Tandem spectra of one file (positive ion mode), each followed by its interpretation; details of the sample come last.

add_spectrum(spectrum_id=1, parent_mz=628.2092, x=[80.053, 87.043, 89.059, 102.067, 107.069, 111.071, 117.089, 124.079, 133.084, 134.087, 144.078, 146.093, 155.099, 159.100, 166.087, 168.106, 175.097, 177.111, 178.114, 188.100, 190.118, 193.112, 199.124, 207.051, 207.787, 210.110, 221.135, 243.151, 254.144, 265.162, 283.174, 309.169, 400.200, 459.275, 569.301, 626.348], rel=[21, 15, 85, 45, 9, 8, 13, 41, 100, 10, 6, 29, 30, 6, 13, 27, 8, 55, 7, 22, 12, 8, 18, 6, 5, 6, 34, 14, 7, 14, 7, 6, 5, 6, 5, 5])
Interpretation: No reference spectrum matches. No formula scored well. By mass alone: 107.069 C4H11O3+, 89.059 C4H9O2+, 87.043 C4H7O2+. Elutes at 259 s.

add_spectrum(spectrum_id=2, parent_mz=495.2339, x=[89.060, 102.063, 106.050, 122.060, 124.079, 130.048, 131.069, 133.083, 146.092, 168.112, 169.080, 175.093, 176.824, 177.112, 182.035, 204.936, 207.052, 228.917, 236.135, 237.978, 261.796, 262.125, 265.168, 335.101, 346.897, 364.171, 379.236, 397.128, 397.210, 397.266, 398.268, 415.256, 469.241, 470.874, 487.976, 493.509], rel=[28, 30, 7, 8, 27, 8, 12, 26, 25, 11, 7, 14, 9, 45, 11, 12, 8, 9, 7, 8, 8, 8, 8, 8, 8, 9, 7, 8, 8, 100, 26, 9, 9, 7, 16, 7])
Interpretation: Tentative composition C24H40NaO7S+. This scan alone may not settle the call. Some main peaks are unassigned, so the spectrum may be mixed. Elutes at 260 s.

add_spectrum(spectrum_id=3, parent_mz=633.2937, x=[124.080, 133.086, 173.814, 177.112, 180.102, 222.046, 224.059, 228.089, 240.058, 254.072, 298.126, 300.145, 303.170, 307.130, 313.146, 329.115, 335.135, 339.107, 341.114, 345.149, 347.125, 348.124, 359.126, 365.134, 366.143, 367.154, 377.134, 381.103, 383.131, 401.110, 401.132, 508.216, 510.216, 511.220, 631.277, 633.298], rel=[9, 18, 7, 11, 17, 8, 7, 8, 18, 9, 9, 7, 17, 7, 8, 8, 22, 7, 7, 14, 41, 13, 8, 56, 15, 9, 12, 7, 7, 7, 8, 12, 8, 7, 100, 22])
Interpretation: Tentative composition C34H41N4O8+. This spectrum alone may not be enough to confirm it. Estimated probability 0.52. Elutes at 277 s.
Annotated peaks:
- 633.298 = C34H41N4O8+ (precursor)
- 510.216 = C28H32NO8+
- 508.216 = C32H30NO5+
- 401.132 = C20H21N2O7+
- 381.103 = C15H17N4O8+
- 366.143 = C20H20N3O4+
- 348.124 = C21H18NO4+
- 345.149 = C23H21O3+
- 303.170 = C17H23N2O3+
- 300.145 = C14H22NO6+
- 180.102 = C10H14NO2+

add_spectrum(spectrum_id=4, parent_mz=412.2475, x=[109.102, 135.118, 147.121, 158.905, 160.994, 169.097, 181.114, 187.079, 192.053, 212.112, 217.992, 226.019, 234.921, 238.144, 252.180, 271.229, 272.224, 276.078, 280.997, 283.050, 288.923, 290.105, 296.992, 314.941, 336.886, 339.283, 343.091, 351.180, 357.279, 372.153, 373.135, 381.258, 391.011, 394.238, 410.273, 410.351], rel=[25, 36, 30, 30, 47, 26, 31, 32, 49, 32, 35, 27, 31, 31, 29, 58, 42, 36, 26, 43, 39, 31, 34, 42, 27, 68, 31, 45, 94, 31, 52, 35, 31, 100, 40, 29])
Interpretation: The ion is C23H35NNaO4+. This ion alone may not settle the call. Some main peaks are unassigned, so the spectrum may be mixed. Elutes at 294 s.

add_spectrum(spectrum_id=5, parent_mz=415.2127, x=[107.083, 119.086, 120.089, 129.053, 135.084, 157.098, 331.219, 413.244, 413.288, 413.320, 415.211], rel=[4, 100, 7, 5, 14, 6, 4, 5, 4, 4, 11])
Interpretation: C24H31O6+; most likely C24H30O6 as [M+H]+. No structure assigned. Estimated probability 0.80. Elutes at 300 s.
Annotated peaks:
- 415.211 = C24H31O6+ (precursor)
- 129.053 = C6H9O3+
- 119.086 = C9H11+

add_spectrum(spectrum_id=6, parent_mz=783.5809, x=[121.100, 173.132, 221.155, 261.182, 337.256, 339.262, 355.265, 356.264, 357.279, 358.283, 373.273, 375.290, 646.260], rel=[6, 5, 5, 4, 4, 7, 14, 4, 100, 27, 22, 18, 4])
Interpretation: C48H79O8+; most likely C48H78O8 as [M+H]+. No structure assigned. Likely class: Steroids and steroid derivatives. Estimated probability 0.80. Elutes at 315 s.
Annotated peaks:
- 375.290 = C24H39O3+
- 373.273 = C24H37O3+
- 357.279 = C24H37O2+
- 355.265 = C24H35O2+
- 261.182 = C17H25O2+
- 221.155 = C14H21O2+
- 173.132 = C13H17+
- 121.100 = C9H13+
Chance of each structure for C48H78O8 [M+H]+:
- CC(CCC(=O)OC1CCC2(C)C(C1)CC(O)C1C2CC(O)C2(C)C(C(C)CCC(=O)O)CCC12)C1CCC2C3CCC4CC(O)CCC4(C)C3CC(O)C12C: 40%
- CC(CCC(=O)O)C1CCC2C3C(O)CC4CC(OC(=O)CCC(C)C5CCC6C7C(O)CC8CC(O)CCC8(C)C7CC(O)C56C)CCC4(C)C3CCC12C: 12%
- CC(CCC(=O)OC1CCC2(C)C(C1)CC(O)C1C2CC(O)C2(C)C(C(C)CCC(=O)O)CCC12)C1CCC2C3C(O)CC4CC(O)CCC4(C)C3CCC12C: 6%
- none of these: 42%

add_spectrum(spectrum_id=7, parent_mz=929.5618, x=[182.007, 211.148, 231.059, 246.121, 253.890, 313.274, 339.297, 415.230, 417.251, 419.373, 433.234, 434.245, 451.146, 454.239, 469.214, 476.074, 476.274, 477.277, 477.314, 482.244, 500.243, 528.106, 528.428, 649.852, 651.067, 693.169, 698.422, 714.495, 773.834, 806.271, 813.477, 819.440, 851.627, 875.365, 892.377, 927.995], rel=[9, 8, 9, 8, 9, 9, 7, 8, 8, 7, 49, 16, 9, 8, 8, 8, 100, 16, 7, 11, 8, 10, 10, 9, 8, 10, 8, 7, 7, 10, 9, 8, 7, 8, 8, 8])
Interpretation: A weak lead: LPE 16:0, C21H44NO7P, [2M+Na]+. This ion alone may not settle the call. Estimated probability 0.61. Elutes at 359 s.
Annotated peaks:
- 246.121 = C9H22NNaO3P+

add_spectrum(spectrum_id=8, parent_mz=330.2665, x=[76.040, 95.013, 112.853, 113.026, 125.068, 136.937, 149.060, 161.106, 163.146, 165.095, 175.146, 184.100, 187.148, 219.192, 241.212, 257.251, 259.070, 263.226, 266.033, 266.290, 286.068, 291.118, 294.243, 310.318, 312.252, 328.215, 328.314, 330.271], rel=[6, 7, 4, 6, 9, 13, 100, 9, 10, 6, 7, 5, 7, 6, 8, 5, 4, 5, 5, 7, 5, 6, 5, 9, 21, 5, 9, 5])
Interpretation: Tentative composition C18H36NO4+. Estimated probability 0.66. Elutes at 362 s.
Annotated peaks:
- 312.252 = C18H34NO3+ loss of H2O
- 294.243 = C18H32NO2+ loss of 2 H2O
- 175.146 = C13H19+
- 163.146 = C12H19+
- 149.060 = C9H9O2+
- 95.013 = C5H3O2+
- 76.040 = C2H6NO2+

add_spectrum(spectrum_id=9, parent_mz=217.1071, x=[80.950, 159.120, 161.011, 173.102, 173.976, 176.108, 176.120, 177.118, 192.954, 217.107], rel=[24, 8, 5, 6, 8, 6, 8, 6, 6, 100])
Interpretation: Reads as inorganic or metal-containing ion. This scan alone may not settle the call. Estimated probability 0.73. Elutes at 476 s.

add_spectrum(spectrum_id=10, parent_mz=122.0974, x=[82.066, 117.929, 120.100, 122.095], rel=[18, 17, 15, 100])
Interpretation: The ion is C8H12N+. This scan alone may not settle the call. Elutes at 562 s.

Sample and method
Species: Homo sapiens
Instrument: impact
Preparation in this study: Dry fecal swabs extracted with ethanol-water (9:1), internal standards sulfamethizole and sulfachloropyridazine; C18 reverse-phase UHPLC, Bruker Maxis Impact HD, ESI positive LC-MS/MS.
Sample metadata: material: feces; clinical group: healthy; extract: ethanol-water (9:1); method: C18 reverse phase, ESI positive, Maxis Impact HD; time: day 6
Study: Malawi Legume Study
